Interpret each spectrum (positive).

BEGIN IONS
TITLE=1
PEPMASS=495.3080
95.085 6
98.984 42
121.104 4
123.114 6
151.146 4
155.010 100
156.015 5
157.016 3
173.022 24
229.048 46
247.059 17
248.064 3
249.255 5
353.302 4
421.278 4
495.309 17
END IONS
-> C24H48O8P+; most likely C24H47O8P as [M+H]+. No structure assigned. Likely class: Glycerophospholipids. Retention 7.7 min.
Peak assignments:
495.309 C24H48O8P+ (precursor)
229.048 C6H14O7P+
173.022 C3H10O6P+
155.010 C3H8O5P+
98.984 H4O4P+
95.085 C7H11+

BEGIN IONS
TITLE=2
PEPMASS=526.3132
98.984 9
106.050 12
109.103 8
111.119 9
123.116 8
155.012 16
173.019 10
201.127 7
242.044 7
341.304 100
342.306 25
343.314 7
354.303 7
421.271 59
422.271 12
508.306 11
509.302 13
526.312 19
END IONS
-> Likely the lipid LPS 18:0 (C24H48NO9P, [M+H]+). Retention 7.7 min.
Peak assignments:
526.312 C24H49NO9P+ (precursor)
421.271 C21H42O6P+
341.304 C21H41O3+
201.127 C14H17O+
123.116 C9H15+
106.050 C3H8NO3+
98.984 H4O4P+

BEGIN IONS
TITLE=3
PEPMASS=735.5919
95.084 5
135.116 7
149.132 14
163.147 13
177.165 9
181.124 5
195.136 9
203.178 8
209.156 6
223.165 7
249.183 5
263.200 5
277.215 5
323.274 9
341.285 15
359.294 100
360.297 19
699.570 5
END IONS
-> [M+H]+ of C48H78O5; a weak lead is CC(CCC(=O)OC1CCC2(C)C(CCC3C2CCC2(C)C(C(C)CCC(=O)O)CCC32)C1)C1CCC2C3CCC4CC(O)CCC4(C)C3CCC12C or something close to it. Retention 7.7 min.
Peak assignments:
699.570 C48H75O3+
359.294 C24H39O2+
341.285 C24H37O+
323.274 C24H35+
277.215 C18H29O2+
263.200 C17H27O2+
203.178 C15H23+
163.147 C12H19+
149.132 C11H17+
135.116 C10H15+
Structure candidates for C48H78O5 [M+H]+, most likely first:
25% CC(CCC(=O)OC1CCC2(C)C(CCC3C2CCC2(C)C(C(C)CCC(=O)O)CCC32)C1)C1CCC2C3CCC4CC(O)CCC4(C)C3CCC12C
4% CC(CCC(=O)OC(=O)CCC(C)C1CCC2C3CCC4CC(O)CCC4(C)C3CCC12C)C1CCC2C3CCC4CC(O)CCC4(C)C3CCC12C
71% other

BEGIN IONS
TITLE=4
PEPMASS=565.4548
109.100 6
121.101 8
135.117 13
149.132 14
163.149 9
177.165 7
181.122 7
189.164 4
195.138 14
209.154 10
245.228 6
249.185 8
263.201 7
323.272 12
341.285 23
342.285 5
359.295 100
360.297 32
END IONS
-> By mass alone: 149.132 C11H17+, 135.117 C10H15+, 121.101 C9H13+, 109.100 C8H13+. No formula scored well. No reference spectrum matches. Retention 7.7 min.

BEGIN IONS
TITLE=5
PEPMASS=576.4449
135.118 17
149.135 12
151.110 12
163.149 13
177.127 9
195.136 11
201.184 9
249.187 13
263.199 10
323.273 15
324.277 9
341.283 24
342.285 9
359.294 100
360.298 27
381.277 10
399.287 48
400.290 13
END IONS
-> By mass alone: 135.118 C10H15+. No formula scored well. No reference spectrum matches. Retention 7.8 min.

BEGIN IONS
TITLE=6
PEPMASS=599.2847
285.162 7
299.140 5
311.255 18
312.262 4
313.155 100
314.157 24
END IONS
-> [M+H]+ of C34H38N4O6; a weak lead is C=CC1=C(C)C(=Cc2[nH]c(Cc3[nH]c(C=C4NC(=O)C(C=C)=C4C)c(C)c3CCC(=O)OC)c(CCC(=O)O)c2C)NC1=O or something close to it. Likely class: Tetrapyrroles and derivatives. Retention 7.8 min.
Peak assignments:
313.155 C18H21N2O3+
299.140 C17H19N2O3+
285.162 C22H21+
Structure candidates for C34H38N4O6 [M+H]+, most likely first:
21% C=CC1=C(C)C(=Cc2[nH]c(Cc3[nH]c(C=C4NC(=O)C(C)=C4C=C)c(C)c3CCC(=O)O)c(CCC(=O)OC)c2C)NC1=O
7% C=CC1=C(C)C(=Cc2[nH]c(Cc3[nH]c(C=C4NC(=O)C(C)=C4C=C)c(C)c3CCC(=O)OC)c(CCC(=O)O)c2C)NC1=O
7% C=CC1=C(C)C(=O)NC1=Cc1[nH]c(Cc2[nH]c(C=C3NC(=O)C(C)=C3C=C)c(C)c2CCC(=O)OC)c(CCC(=O)O)c1C
6% COc1cc(-c2ccc(N(C)CCN(C)c3ccc(-c4cc(OC)c(C(C)=O)c(OC)c4)nc3)cn2)cc(OC)c1C(C)=O
4% C=CC1=C(C)C(=Cc2[nH]c(Cc3[nH]c(C=C4NC(=O)C(C=C)=C4C)c(C)c3CCC(=O)OC)c(CCC(=O)O)c2C)NC1=O
55% other

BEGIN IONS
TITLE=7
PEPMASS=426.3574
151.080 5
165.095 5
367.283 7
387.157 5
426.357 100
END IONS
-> Ion formula probably C25H48NO4+. Retention 7.8 min.

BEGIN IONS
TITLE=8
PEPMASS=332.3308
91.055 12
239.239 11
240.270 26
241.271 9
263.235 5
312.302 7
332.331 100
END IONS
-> Ion formula C23H42N+; adduct and structure open. This scan alone may not settle the call. Retention 7.9 min.

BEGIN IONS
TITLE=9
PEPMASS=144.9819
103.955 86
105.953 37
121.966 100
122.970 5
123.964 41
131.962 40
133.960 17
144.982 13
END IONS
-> Likely inorganic or metal-containing ion. Retention 7.9 min.

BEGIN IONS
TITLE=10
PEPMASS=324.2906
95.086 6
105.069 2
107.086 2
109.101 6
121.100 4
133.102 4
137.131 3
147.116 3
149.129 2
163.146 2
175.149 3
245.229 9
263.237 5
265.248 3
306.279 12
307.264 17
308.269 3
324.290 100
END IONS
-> C20H38NO2+; most likely C20H37NO2 as [M+H]+. No structure assigned. Retention 8.1 min.
Peak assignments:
324.290 C20H38NO2+ (precursor)
307.264 C20H35O2+
306.279 C20H36NO+
263.237 C18H31O+
147.116 C11H15+
133.102 C10H13+
121.100 C9H13+
109.101 C8H13+
107.086 C8H11+
105.069 C8H9+
95.086 C7H11+

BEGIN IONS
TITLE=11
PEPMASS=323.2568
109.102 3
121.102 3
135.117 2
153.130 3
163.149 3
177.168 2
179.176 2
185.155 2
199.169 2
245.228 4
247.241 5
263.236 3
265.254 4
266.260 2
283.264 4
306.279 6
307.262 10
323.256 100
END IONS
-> Ion formula probably C20H35O3+. This scan alone may not settle the call. Retention 8.1 min.

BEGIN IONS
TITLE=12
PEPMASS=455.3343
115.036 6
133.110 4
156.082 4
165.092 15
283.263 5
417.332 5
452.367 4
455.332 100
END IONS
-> Ion formula probably C24H48NaO6+. This scan alone may not settle the call. Retention 8.1 min.

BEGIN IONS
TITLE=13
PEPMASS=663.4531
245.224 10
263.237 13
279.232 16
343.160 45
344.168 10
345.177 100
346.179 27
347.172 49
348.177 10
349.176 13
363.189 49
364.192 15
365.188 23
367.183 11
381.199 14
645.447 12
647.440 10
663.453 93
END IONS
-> No formula scored well. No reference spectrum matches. Retention 8.1 min.

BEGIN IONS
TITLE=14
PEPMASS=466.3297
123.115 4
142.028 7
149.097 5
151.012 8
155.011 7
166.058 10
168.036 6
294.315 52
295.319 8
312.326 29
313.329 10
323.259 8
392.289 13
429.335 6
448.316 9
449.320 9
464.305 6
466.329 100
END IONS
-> Tentatively the lipid LPE O-18:1 (C23H48NO6P, [M+H]+). This scan alone may not settle the call. Retention 8.1 min.
Peak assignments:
466.329 C23H49NO6P+ (precursor)
448.316 C23H47NO5P+
323.259 C20H35O3+
312.326 C20H42NO+
294.315 C20H40N+
155.011 C3H8O5P+
149.097 C10H13O+

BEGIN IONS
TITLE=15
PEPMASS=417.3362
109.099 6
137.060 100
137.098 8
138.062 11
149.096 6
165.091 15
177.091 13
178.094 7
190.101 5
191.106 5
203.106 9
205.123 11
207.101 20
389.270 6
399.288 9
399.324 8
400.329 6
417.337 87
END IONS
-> Ion formula probably C27H45O3+. Retention 8.1 min.
Peak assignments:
417.337 C27H45O3+ (precursor)
399.324 C27H43O2+
207.101 C12H15O3+
205.123 C13H17O2+
203.106 C13H15O2+
191.106 C12H15O2+
177.091 C11H13O2+
165.091 C10H13O2+
149.096 C10H13O+
137.060 C8H9O2+

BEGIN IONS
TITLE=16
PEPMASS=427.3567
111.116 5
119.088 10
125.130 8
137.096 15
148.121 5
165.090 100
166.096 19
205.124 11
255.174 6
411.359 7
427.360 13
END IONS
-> Ion formula C29H47O2+; adduct and structure open. Likely class: Prenol lipids. This scan alone may not settle the call. Retention 8.3 min.
Peak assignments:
427.360 C29H47O2+ (precursor)
255.174 C18H23O+
165.090 C10H13O2+
137.096 C9H13O+
111.116 C8H15+
Structure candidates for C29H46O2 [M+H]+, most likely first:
42% CC(C)=CCCC(C)=CCCC(C)CCCC1(C)CCc2c(C)c(O)c(C)c(C)c2O1
6% CC(C)=CCCC(C)=CCCC(C)=CCCC(C)CCc1c(C)c(O)c(C)c(C)c1O
52% other

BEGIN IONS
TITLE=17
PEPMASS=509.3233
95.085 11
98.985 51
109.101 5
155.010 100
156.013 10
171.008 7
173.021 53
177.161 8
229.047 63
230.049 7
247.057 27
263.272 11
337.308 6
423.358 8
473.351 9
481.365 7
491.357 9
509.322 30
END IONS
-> Tentatively the lipid LPG O-19:2 (C25H49O8P, [M+H]+). Retention 8.3 min.
Peak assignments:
509.322 C25H50O8P+ (precursor)
263.272 C19H35+
247.057 C6H16O8P+
229.047 C6H14O7P+
173.021 C3H10O6P+
155.010 C3H8O5P+
109.101 C8H13+
98.985 H4O4P+
95.085 C7H11+

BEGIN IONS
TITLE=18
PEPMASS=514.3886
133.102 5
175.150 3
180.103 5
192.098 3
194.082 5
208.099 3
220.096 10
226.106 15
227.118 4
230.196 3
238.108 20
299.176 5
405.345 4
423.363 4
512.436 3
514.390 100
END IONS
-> Ion formula probably C32H52NO4+. Retention 8.3 min.
Peak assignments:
514.390 C32H52NO4+ (precursor)
423.363 C30H47O+
238.108 C12H16NO4+
226.106 C11H16NO4+
220.096 C12H14NO3+
194.082 C10H12NO3+
180.103 C10H14NO2+
133.102 C10H13+

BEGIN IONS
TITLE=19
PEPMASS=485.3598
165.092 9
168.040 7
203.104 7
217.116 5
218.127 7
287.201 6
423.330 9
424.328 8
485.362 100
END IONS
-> Ion formula probably C29H50NaO4+. This ion alone may not settle the call. Retention 8.3 min.

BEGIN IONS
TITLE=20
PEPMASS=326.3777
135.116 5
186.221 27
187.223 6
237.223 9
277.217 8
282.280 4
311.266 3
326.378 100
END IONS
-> [M]+ of C22H48N; a weak lead is Didecyl-dimethylammonium, CCCCCCCCCC[N+](C)(C)CCCCCCCCCC or something close to it. Retention 8.4 min.

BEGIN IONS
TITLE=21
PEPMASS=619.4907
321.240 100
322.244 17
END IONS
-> Ion formula probably C36H68NaO6+. Retention 8.4 min.
Peak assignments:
321.240 C18H34NaO3+

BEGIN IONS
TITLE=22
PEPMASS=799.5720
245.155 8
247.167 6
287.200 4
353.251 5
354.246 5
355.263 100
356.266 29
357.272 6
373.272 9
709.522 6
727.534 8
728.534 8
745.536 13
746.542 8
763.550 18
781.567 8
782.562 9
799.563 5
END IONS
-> [M+H]+ of C48H78O9; a weak lead is CC(CCC(=O)OC1CCC2(C)C(C1)CC(O)C1C2CC(O)C2(C)C(C(C)CCC(=O)O)CCC12)C1CCC2C3C(O)CC4CC(O)CCC4(C)C3CC(O)C12C or something close to it. This scan alone may not settle the call. Retention 8.5 min.
Peak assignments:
799.563 C48H79O9+ (precursor)
763.550 C48H75O7+
745.536 C48H73O6+
373.272 C24H37O3+
355.263 C24H35O2+
287.200 C19H27O2+
Structure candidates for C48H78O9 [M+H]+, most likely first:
28% CC(CCC(=O)OC1CCC2(C)C(C1)CC(O)C1C2CC(O)C2(C)C(C(C)CCC(=O)O)CCC12)C1CCC2C3C(O)CC4CC(O)CCC4(C)C3CC(O)C12C
23% CC(CCC(=O)OC(=O)CCC(C)C1CCC2C3C(O)CC4CC(O)CCC4(C)C3CC(O)C12C)C1CCC2C3C(O)CC4CC(O)CCC4(C)C3CC(O)C12C
49% other

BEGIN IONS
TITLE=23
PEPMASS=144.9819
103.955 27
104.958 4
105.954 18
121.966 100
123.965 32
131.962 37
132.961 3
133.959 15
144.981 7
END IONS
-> Likely inorganic or metal-containing ion. Retention 8.5 min.

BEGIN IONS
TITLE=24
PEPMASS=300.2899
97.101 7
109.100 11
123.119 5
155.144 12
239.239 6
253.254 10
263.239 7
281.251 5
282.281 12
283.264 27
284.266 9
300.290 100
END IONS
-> Ion formula C18H38NO2+; adduct and structure open. This scan alone may not settle the call. Retention 8.5 min.
Peak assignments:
300.290 C18H38NO2+ (precursor)
283.264 C18H35O2+
253.254 C17H33O+
155.144 C10H19O+
109.100 C8H13+
97.101 C7H13+

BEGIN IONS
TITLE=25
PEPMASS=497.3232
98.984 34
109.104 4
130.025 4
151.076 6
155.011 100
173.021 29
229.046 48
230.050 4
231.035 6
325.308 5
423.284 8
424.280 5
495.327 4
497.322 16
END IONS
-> Likely the lipid LPG O-18:1 (C24H49O8P, [M+H]+). Retention 8.5 min.
Peak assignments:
497.322 C24H50O8P+ (precursor)
229.046 C6H14O7P+
173.021 C3H10O6P+
155.011 C3H8O5P+
151.076 C9H11O2+
98.984 H4O4P+

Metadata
Sample origin: Homo sapiens
Instrument: maXis
Study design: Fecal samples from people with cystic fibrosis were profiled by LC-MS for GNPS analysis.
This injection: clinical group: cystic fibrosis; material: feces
Dataset: CF Fecal study
